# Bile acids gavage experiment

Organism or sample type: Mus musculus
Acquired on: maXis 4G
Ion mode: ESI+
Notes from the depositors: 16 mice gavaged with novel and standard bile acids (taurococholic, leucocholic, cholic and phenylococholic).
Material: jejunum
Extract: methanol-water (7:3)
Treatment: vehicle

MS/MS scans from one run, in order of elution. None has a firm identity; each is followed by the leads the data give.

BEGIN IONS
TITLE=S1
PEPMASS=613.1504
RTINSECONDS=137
462.097 115
353.089 49
349.062 52
348.066 677
348.018 62
268.085 49 C11H15N3O3P+
250.089 70
244.129 49
232.078 102
229.102 49
227.101 63
226.116 65
213.019 74
205.102 60
188.068 130
187.105 72
153.062 97
152.056 581 C5H6N5O+
137.059 106
136.062 999 C5H6N5+
97.029 376 C5H5O2+
84.084 47
END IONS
Likely formula C20H25N10O11P ([M+H]+, ion C20H26N10O11P+). Likely class: Purine nucleotides. Confidence 0.91.
Ranked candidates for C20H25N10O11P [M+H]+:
Nc1nc2c(ncn2C2OC(CO)C(OP(=O)(O)OCC3OC(n4cnc5c(N)ncnc54)C(O)C3O)C2O)c(=O)[nH]1: 14%
Nc1nc2c(ncn2C2OC(CO)C(O)C2OP(=O)(O)OCC2OC(n3cnc4c(N)ncnc43)C(O)C2O)c(=O)[nH]1: 10%
Nc1nc2c(ncn2C2OC(COP(=O)(O)OC3C(CO)OC(n4cnc5c(N)ncnc54)C3O)C(O)C2O)c(=O)[nH]1: 8%
other: 68%

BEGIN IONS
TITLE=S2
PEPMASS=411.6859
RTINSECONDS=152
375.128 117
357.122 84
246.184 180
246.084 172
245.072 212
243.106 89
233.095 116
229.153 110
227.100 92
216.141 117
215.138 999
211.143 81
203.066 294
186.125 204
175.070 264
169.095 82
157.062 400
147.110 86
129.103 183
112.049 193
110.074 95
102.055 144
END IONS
Small ions: 129.103 C6H13N2O+, 102.055 C4H8NO2+. Formula: undetermined. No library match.

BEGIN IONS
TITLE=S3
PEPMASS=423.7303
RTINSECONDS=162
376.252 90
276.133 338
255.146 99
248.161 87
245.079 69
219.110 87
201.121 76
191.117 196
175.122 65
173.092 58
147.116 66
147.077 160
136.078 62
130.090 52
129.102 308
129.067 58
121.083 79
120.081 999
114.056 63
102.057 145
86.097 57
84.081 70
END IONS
Small ions: 120.081 C8H10N+, 86.097 C5H12N+, 84.081 C5H10N+. Often a marker: 120.081 (phenylalanine immonium); isomers are possible. Formula: undetermined. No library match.

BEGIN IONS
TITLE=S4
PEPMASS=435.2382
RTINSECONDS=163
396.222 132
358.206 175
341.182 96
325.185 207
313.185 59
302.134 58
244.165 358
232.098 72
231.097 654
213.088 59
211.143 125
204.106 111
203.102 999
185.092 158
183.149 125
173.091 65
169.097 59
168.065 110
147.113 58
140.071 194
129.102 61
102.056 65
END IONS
Probably not a sample metabolite as such: magnesium adduct ion, MgC15H38N3O8Na+. Confidence 0.59.

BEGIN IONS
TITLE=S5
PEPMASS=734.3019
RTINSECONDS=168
734.301 656 precursor
731.386 133
585.243 133
470.222 160
407.203 134
374.161 124
373.170 268
363.139 157
362.136 436
356.162 148
355.169 143
337.145 133
313.153 150
244.131 270 C11H14N7+
227.122 181
227.067 190
226.117 544
216.090 222 C12H12N2O2+•
213.085 291
185.092 145 C8H13N2O3+
129.103 999 C6H13N2O+
84.081 130 C5H10N+
END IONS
Likely formula C29H47N7O13S ([M+H]+, ion C29H48N7O13S+). A better scan would help confirm this. Confidence 0.86.

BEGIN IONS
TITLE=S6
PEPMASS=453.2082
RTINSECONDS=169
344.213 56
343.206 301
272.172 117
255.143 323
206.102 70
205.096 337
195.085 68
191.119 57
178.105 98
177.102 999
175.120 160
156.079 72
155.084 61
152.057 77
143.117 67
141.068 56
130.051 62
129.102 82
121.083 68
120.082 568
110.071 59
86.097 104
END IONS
Small ions: 130.051 C5H8NO3+, 129.102 C6H13N2O+, 110.071 C5H8N3+. Formula: undetermined. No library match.

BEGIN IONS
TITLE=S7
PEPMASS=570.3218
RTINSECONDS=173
489.268 51
356.189 80 C10H26N7O7+
328.197 153
311.172 101
286.172 57 C8H24N5O6+
285.152 94 C7H21N6O6+
257.124 314
254.148 77
229.129 153 C9H17N4O3+
228.131 55 C5H18N5O5+
216.143 79
215.138 999 C10H19N2O3+
215.083 48
212.101 62
186.087 156 C7H12N3O3+
185.091 45
183.112 100 C9H15N2O2+
169.135 47
169.097 44 C8H13N2O2+
160.079 78
157.098 93 C7H13N2O2+
155.080 108 C5H9N5O+•
END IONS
Likely formula C25H43N7O8 ([M+H]+, ion C25H44N7O8+). Confidence 0.73.

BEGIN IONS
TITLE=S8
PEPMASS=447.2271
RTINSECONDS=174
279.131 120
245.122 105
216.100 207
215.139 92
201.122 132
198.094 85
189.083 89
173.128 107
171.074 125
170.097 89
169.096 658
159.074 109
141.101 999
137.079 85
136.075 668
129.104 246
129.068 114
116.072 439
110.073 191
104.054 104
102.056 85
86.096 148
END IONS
Small ions: 86.096 C5H12N+. Formula: undetermined. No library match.

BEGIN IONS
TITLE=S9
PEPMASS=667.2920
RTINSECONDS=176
449.206 130 C26H29N2O5+
422.220 83
421.207 290
404.196 53
403.194 64
351.135 192
350.133 999
332.128 51 C21H18NO3+
293.112 639
286.137 152
265.118 448 C13H17N2O4+
258.148 84
244.165 60 C11H22N3O3+
229.116 67
219.098 157
201.087 378 C8H13N2O4+
187.072 113 C8H7N6+
157.098 291 C7H13N2O2+
136.075 518 C8H10NO+
129.103 285 C6H13N2O+
120.082 55
102.056 74 C4H8NO2+
END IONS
Likely formula C29H42N6O12 ([M+H]+, ion C29H43N6O12+). Confidence 0.88.
Ranked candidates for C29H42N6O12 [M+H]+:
CC(NC(=O)C(CCC(=O)O)NC(=O)C(NC(=O)CNC(=O)C(CCC(=O)O)NC(=O)C(N)Cc1ccc(O)cc1)C(C)C)C(=O)O (in silico): 18%
other: 82%

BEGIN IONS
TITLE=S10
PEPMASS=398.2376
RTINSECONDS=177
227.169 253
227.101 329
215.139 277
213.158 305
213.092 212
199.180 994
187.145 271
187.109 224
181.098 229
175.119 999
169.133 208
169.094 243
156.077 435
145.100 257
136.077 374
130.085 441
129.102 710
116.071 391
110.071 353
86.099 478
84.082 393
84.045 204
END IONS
Small ions: 156.077 C6H10N3O2+, 116.071 C5H10NO2+, 110.071 C5H8N3+, 84.045 C4H6NO+. Often a marker: 110.071 (histidine immonium), 84.045 (glutamate or glutamine fragment); isomers are possible. Formula: undetermined. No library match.

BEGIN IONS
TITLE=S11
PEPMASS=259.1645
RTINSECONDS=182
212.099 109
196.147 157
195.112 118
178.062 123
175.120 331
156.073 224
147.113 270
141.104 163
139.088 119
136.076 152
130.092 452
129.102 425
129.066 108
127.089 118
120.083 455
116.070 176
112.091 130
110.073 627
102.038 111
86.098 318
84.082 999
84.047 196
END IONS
Tentative composition C12H23N2O4+. A better scan would help confirm this. Much of the strong signal is not assigned to this ion.

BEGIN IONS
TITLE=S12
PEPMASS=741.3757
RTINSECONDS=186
741.378 276 precursor
738.379 117
627.310 182
626.314 426
609.296 164
608.310 128 C23H44N8O11+•
512.272 259
511.285 162
441.251 202
440.249 999
396.227 145
341.180 343
326.179 149
326.138 140
325.183 894 C10H25N6O6+
302.135 279
231.097 207 C9H15N2O5+
230.113 351 C9H16N3O4+
229.151 118
228.173 128
183.151 169
156.077 130 C6H10N3O2+
END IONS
Tentative composition C32H53N8O12+. Confidence 0.70.

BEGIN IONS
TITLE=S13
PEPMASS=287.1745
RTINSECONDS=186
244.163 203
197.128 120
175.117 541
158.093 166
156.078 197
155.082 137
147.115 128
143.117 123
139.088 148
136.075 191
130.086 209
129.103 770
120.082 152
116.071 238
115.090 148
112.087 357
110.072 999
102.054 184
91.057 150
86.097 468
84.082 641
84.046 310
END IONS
Small ions: 155.082 C7H11N2O2+, 129.103 C6H13N2O+, 120.082 C8H10N+, 116.071 C5H10NO2+, 112.087 C5H10N3+, 102.054 C4H8NO2+, 86.097 C5H12N+. Often a marker: 120.082 (phenylalanine immonium), 86.097 (leucine or isoleucine immonium); isomers are possible. Formula: undetermined. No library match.

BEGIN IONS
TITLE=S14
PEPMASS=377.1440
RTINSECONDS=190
377.145 124 precursor
244.086 97 C16H10N3+ (CH11NO6 lost)
243.086 999 C11H15O6+ (C6H6N4 lost)
217.079 48
216.076 248 C11H10N3O2+ (C6H11NO4 lost)
200.080 62
198.064 79
185.094 50
175.123 38
173.126 41
172.085 481
159.090 48
156.079 38
136.077 53
130.087 58
129.102 116 C6H13N2O+
125.073 34
120.082 108
110.073 86
86.099 46
84.083 45
84.047 73
END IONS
Likely Riboflavin, Cc1cc2nc3c(=O)[nH]c(=O)nc-3n(CC(O)C(O)C(O)CO)c2cc1C (C17H20N4O6, [M+H]+). Likely class: Pteridines and derivatives. Confidence 0.89.
Ranked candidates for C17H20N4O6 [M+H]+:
Riboflavin, Cc1cc2nc3c(=O)[nH]c(=O)nc-3n(CC(O)C(O)C(O)CO)c2cc1C: 89%
other: 11%

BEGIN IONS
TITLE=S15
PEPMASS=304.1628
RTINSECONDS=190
258.148 145
244.165 131
237.135 213 C13H19NO3+•
201.120 152
189.071 233
188.070 999 C11H10NO2+ (C5H12N2O lost)
175.120 311
166.061 178 C7H8N3O2+ (C9H14O lost)
156.076 225
155.084 178
147.113 155 C6H15N2O2+ (C10H7NO lost)
146.061 303 C9H8NO+ (C7H14N2O2 lost)
141.098 135
130.086 412 C6H12NO2+ (C10H10N2O lost)
129.101 643
120.081 392 C8H10N+ (C8H12N2O3 lost)
116.075 180
110.071 846 C5H8N3+ (C11H14O3 lost)
95.062 163
86.099 150
84.082 354
84.046 283
END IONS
Tentatively Val-trp, CC(C)C(N)C(=O)NC(Cc1c[nH]c2ccccc12)C(=O)O or a related isomer (C16H21N3O3, [M+H]+). A better scan would help confirm this. Confidence 0.70.
Ranked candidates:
Val-trp, CC(C)C(N)C(=O)NC(Cc1c[nH]c2ccccc12)C(=O)O as [M+H]+: 23%
2-(2-aminopentanoylamino)-3-(1H-indol-3-yl)propanoic acid, CCCC(N)C(=O)NC(Cc1c[nH]c2ccccc12)C(=O)O as [M+H]+: 4%
CC(=O)C=C(C)NC(Cc1c[nH]c2ccccc12)C(=O)O as [M+NH4]+: 3%
tryptophylvaline, CC(C)C(NC(=O)C(N)Cc1c[nH]c2ccccc12)C(=O)O as [M+H]+: 3%
other: 67%

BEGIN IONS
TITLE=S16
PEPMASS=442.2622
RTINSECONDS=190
243.140 136
242.148 536
230.156 132
229.153 999
228.134 128 C10H18N3O3+
225.121 164
215.139 135 C10H19N2O3+
214.118 137 C9H16N3O3+
213.086 122
212.102 127 C9H14N3O3+
201.122 146
197.124 124 C5H17N4O4+
186.124 439 C8H16N3O2+
185.090 141 C6H11N5O2+•
183.146 95
175.117 115
157.136 110
136.075 115 C8H10NO+
131.117 135
129.103 204
110.072 167 C5H8N3+
86.098 102
END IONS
Likely formula C20H35N5O6 ([M+H]+, ion C20H36N5O6+). A better scan would help confirm this. Confidence 0.85.
Ranked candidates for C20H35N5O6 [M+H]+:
CCC(C)C(NC(=O)C1CCCN1C(=O)C(NC(=O)C(N)CC(N)=O)C(C)C)C(=O)O (in silico): 9%
CC(C)CC(NC(=O)C1CCCN1C(=O)C(NC(=O)C(N)CC(N)=O)C(C)C)C(=O)O (in silico): 6%
other: 85%

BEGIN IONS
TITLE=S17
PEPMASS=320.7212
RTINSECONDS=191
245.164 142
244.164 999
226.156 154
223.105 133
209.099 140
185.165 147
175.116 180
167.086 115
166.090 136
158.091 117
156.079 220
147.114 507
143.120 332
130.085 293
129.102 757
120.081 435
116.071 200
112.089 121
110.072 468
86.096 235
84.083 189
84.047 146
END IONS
Small ions: 120.081 C8H10N+, 116.071 C5H10NO2+, 86.096 C5H12N+. Often a marker: 120.081 (phenylalanine immonium), 86.096 (leucine or isoleucine immonium); isomers are possible. Formula: undetermined. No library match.

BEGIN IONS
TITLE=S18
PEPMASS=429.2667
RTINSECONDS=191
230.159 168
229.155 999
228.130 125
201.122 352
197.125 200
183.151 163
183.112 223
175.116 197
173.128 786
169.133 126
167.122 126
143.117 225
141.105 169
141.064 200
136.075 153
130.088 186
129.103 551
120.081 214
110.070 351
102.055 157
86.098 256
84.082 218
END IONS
Small ions: 129.103 C6H13N2O+, 120.081 C8H10N+, 102.055 C4H8NO2+. Often a marker: 120.081 (phenylalanine immonium); isomers are possible. Formula: undetermined. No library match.

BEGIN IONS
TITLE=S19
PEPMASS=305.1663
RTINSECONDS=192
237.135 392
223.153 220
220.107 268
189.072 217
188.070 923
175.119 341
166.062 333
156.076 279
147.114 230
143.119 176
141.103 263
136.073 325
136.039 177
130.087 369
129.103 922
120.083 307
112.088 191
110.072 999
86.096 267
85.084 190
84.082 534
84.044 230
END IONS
Small ions: 141.103 C7H13N2O+, 130.087 C6H12NO2+, 86.096 C5H12N+, 84.044 C4H6NO+. Often a marker: 86.096 (leucine or isoleucine immonium), 84.044 (glutamate or glutamine fragment); isomers are possible. Formula: undetermined. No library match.

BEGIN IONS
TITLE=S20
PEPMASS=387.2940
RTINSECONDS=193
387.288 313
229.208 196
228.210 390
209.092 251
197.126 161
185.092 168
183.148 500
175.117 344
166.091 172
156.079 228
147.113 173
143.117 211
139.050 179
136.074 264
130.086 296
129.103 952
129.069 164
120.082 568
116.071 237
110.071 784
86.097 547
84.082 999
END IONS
Small ions: 139.050 C6H7N2O2+, 116.071 C5H10NO2+, 110.071 C5H8N3+, 86.097 C5H12N+. Often a marker: 110.071 (histidine immonium), 86.097 (leucine or isoleucine immonium); isomers are possible. Formula: undetermined. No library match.

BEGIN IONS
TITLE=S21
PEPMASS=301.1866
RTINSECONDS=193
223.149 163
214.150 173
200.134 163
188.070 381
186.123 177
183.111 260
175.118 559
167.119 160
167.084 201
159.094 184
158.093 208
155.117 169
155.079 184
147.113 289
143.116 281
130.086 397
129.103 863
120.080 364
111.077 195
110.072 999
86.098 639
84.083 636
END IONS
Small ions: 147.113 C6H15N2O2+, 130.086 C6H12NO2+, 129.103 C6H13N2O+, 120.080 C8H10N+. Often a marker: 120.080 (phenylalanine immonium); isomers are possible. Formula: undetermined. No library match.

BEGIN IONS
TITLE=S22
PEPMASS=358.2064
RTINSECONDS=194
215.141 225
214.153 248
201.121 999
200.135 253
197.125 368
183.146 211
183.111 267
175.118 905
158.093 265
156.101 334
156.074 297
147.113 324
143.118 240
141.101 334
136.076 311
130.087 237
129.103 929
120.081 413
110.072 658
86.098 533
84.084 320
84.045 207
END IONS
Small ions: 147.113 C6H15N2O2+, 143.118 C7H15N2O+, 130.087 C6H12NO2+, 129.103 C6H13N2O+, 120.081 C8H10N+. Often a marker: 120.081 (phenylalanine immonium); isomers are possible. Formula: undetermined. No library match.
